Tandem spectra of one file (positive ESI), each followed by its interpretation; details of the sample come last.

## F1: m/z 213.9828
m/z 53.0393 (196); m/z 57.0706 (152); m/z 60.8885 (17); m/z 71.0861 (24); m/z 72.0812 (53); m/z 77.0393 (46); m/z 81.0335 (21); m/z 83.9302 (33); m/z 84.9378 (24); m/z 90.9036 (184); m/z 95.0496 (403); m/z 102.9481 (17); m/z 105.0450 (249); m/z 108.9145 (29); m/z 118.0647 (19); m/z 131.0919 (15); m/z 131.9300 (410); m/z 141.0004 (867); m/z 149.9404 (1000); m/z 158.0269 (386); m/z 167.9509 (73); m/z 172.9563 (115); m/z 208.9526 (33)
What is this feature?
Reads as inorganic or metal-containing ion. This scan alone may not settle the call. It comes off at 8.8 min.

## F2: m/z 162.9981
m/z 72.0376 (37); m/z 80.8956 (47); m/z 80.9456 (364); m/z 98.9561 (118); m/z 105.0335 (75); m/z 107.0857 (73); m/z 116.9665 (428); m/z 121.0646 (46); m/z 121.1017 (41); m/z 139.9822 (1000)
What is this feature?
Reads as inorganic or metal-containing ion. It comes off at 8.9 min.

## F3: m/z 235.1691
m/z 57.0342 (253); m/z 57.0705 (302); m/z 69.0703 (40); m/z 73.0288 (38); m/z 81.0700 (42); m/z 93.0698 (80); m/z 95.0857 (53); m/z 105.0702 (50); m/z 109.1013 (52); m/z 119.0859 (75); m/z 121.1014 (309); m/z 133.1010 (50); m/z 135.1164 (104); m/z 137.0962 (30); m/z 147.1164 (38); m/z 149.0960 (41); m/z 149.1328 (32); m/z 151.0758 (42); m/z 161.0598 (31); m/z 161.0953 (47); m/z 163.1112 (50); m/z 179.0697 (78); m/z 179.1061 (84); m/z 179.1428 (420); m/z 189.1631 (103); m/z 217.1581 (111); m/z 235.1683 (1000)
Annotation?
Fragment formulas: 179.1428 C12H19O+, 121.1014 C9H13+. Likely formula C15H22O2 ([M+H]+, ion C15H23O2+). It comes off at 8.8 min.

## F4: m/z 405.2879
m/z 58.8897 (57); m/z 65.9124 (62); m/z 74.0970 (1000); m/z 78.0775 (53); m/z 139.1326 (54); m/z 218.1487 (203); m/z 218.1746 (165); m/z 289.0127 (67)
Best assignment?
Tentative composition C22H42KN2O2+. Another ion of the same compound would help confirm this. It comes off at 9.1 min.

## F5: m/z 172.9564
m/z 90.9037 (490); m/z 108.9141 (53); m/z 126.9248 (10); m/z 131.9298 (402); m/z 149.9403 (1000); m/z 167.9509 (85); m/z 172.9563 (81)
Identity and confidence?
Reads as inorganic or metal-containing ion. It comes off at 9.1 min.

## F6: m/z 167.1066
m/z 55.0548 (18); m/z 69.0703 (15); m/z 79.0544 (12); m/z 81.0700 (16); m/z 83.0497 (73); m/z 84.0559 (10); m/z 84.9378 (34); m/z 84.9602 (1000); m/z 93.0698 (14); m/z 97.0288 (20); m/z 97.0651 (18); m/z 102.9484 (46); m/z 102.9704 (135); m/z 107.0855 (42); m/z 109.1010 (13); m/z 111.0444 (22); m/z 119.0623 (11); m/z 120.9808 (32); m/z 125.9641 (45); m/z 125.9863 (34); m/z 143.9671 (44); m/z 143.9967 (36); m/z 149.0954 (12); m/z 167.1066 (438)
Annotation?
Assigned ions: 107.0855 C8H11+, 83.0497 C5H7O+. Tentative composition C10H15O2+. Much of the strong signal is not assigned to this ion. It comes off at 9.1 min.

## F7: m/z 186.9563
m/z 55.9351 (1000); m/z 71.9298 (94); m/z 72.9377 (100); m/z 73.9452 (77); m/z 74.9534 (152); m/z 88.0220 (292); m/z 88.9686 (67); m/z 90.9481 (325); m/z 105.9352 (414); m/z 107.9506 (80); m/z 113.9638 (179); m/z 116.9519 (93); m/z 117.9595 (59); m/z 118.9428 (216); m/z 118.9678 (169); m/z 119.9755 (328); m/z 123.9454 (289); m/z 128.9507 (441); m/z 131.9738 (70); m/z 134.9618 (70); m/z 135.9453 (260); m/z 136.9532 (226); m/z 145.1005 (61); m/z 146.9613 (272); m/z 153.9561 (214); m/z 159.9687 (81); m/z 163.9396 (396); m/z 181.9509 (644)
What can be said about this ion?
Reads as inorganic or metal-containing ion. It comes off at 8.8 min.

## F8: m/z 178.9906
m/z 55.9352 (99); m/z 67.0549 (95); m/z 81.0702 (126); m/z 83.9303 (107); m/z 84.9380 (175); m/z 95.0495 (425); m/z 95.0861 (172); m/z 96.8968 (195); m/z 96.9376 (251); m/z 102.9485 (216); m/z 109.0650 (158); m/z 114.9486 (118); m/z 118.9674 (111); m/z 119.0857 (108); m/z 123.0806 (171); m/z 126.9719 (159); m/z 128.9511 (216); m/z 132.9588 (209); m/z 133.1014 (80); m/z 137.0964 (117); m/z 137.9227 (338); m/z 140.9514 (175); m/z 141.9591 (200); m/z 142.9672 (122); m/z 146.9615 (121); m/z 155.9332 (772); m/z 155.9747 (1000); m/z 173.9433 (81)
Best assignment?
Reads as inorganic or metal-containing ion. It comes off at 8.9 min.

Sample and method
Source given for the study: environmental samples
Mass spectrometer: Q Exactive
Run details: method: LC-MS/MS positive mode, Q Exactive; setting: shipboard incubation experiment; material: seawater dissolved organic matter (PPL extract)
Title: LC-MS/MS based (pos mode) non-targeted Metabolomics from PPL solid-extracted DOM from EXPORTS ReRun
